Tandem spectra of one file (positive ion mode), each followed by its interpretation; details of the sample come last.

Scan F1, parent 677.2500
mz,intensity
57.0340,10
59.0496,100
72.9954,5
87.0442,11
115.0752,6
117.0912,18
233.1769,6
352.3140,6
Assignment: Low-mass fragments fit 87.0442 C4H7O2+, 59.0496 C3H7O+, 57.0340 C3H5O+. It comes off at 6.5 min.

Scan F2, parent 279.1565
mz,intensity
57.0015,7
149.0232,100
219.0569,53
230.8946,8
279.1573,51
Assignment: Best ion formula, uncertain: C14H24NaO4+. It comes off at 6.9 min.

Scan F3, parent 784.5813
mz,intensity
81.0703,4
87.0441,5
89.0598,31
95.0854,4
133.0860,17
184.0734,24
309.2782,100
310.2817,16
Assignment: C40H82NO13+; most likely C40H78O13 as [M+NH4]+. No structure assigned. A better scan would help confirm this. Estimated probability 0.82. It comes off at 5.2 min.
Peak assignments: m/z 309.2782 C20H37O2+; m/z 184.0734 C9H12O4+•; m/z 133.0860 C6H13O3+; m/z 95.0854 C7H11+; m/z 89.0598 C4H9O2+; m/z 87.0441 C4H7O2+; m/z 81.0703 C6H9+
Ranked candidates for C40H78O13 [M+NH4]+: CCCCCCCCC=CCCCCCCCC(=O)OCCOCCOCCOCCOCCOCCOCCOCCOCCOCCOCCO (in silico), p=16%; other, p=84%

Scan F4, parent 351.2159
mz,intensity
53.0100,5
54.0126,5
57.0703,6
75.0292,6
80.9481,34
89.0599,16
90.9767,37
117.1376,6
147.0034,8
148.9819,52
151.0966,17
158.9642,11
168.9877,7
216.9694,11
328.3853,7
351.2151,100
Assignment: Low-mass fragments fit 117.1376 C6H17N2+, 89.0599 C4H9O2+, 57.0703 C4H9+. It comes off at 7.0 min.

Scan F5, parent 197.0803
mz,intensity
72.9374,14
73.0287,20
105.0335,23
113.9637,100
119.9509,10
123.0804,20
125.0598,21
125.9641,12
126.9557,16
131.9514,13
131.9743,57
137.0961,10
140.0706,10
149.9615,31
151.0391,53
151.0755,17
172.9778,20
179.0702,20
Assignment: Best ion formula, uncertain: C10H13O4+. Much of the strong signal is not assigned to this ion. It comes off at 7.9 min.

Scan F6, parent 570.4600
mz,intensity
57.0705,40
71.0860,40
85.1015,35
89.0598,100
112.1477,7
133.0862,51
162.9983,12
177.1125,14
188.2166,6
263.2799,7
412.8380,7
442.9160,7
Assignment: [M+NH4]+ of C29H60O9; a weak lead is CCCCCCCCCCCCCOCCOCCOCCOCCOCCOCCOCCOCCO or something close to it. Class: Organooxygen compounds. Estimated probability 0.54. It comes off at 6.5 min.
Peak assignments: m/z 177.1125 C8H17O4+; m/z 133.0862 C6H13O3+; m/z 89.0598 C4H9O2+; m/z 85.1015 C6H13+; m/z 71.0860 C5H11+; m/z 57.0705 C4H9+
Ranked candidates for C29H60O9 [M+NH4]+: CCCCCCCCCCCCCOCCOCCOCCOCCOCCOCCOCCOCCO, p=54%; CC(C)CCCCCCCCCCOCCOCCOCCOCCOCCOCCOCCOCCO, p=5%; CCCCCCCCCCCC(C)OCCOCCOCCOCCOCCOCCOCCOCCO, p=4%; other, p=37%

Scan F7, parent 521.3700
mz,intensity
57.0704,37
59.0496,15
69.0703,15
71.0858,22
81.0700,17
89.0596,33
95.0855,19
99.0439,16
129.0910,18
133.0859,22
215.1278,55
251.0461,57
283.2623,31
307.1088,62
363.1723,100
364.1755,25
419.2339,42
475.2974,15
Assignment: Low-mass fragments fit 95.0855 C7H11+, 89.0596 C4H9O2+, 81.0700 C6H9+, 71.0858 C5H11+, 69.0703 C5H9+, 59.0496 C3H7O+, 57.0704 C4H9+. It comes off at 5.2 min.

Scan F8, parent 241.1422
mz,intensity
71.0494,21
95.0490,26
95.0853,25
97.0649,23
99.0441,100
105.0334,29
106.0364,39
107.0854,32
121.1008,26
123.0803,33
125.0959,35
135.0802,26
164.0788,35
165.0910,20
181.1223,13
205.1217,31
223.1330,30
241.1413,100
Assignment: Losses from the precursor: H2O to 223.1330, 2 H2O to 205.1217, C2H4O2 to 181.1223, C6H10O4 to 95.0853. Low-mass fragments fit 107.0854 C8H11+, 95.0853 C7H11+. It comes off at 8.2 min.

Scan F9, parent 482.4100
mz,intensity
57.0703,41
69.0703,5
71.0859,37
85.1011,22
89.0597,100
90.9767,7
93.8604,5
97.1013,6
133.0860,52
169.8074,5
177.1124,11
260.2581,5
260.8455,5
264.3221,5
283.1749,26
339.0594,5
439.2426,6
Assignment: Low-mass fragments fit 97.1013 C7H13+, 89.0597 C4H9O2+, 85.1011 C6H13+, 71.0859 C5H11+, 57.0703 C4H9+. It comes off at 6.6 min.

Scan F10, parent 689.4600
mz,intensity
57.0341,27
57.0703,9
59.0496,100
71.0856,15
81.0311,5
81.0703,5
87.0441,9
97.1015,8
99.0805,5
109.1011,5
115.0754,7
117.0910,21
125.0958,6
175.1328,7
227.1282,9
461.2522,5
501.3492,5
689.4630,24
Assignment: Low-mass fragments fit 97.1015 C7H13+, 87.0441 C4H7O2+, 71.0856 C5H11+, 59.0496 C3H7O+, 57.0703 C4H9+, 57.0341 C3H5O+. Tentative formulas, best first: C40H65O9+ (score 0.30, explains 89%). It comes off at 5.5 min.

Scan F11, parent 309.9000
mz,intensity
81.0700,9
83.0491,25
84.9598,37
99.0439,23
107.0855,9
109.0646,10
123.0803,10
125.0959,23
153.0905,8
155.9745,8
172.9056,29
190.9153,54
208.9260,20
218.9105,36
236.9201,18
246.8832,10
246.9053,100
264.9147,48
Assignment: Reads as inorganic or metal-containing ion. Estimated probability 0.80. It comes off at 7.8 min.

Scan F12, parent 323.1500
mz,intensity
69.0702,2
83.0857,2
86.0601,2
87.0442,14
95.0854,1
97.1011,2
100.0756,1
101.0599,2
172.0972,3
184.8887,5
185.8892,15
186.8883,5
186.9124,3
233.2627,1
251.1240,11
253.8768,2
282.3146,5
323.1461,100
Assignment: Low-mass fragments fit 97.1011 C7H13+, 95.0854 C7H11+, 87.0442 C4H7O2+, 86.0601 C4H8NO+, 83.0857 C6H11+, 69.0702 C5H9+. It comes off at 7.7 min.

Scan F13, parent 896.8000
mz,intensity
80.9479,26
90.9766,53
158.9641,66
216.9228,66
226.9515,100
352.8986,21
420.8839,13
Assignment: Likely salt cluster ion: C12H12O24ClNa14+. Estimated probability 0.86. It comes off at 7.7 min.

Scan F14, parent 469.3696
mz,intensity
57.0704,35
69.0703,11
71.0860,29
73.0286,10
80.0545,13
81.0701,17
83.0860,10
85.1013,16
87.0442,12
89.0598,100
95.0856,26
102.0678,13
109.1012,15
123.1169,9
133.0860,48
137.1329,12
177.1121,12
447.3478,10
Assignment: Best ion formula, uncertain: C31H49O3+. This ion alone may not settle the call. Estimated probability 0.74. It comes off at 5.3 min.
Peak assignments: m/z 137.1329 C10H17+; m/z 123.1169 C9H15+; m/z 109.1012 C8H13+; m/z 95.0856 C7H11+; m/z 87.0442 C4H7O2+; m/z 85.1013 C6H13+; m/z 83.0860 C6H11+; m/z 81.0701 C6H9+; m/z 73.0286 C3H5O2+; m/z 71.0860 C5H11+; m/z 69.0703 C5H9+; m/z 57.0704 C4H9+

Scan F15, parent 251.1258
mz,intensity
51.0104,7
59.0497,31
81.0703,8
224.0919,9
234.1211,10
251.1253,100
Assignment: Best ion formula, uncertain: C12H20NaO4+. Estimated probability 0.52. It comes off at 6.4 min.
Peak assignments: m/z 251.1253 precursor; m/z 81.0703 C6H9+ (C6H11NaO4 lost); m/z 59.0497 C3H7O+ (C9H13NaO3 lost)
Ranked candidates for C12H20O4 [M+Na]+: (2-propanoyloxycyclohexyl) propanoate, CCC(=O)OC1CCCCC1OC(=O)CC, p=15%; other, p=85%

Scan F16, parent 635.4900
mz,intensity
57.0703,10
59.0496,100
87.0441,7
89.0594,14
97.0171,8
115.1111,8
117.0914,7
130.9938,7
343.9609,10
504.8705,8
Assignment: Low-mass fragments fit 89.0594 C4H9O2+, 87.0441 C4H7O2+, 59.0496 C3H7O+, 57.0703 C4H9+. It comes off at 6.0 min.

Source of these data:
Organism or sample type: Homo sapiens
Acquired on: Q Exactive
Study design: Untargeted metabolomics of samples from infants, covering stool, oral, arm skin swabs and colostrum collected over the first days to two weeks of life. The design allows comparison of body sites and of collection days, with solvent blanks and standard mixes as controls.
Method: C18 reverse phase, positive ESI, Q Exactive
Extract: ethanol-water (9:1)
Material: oral cavity swab
Time: day 5
Repository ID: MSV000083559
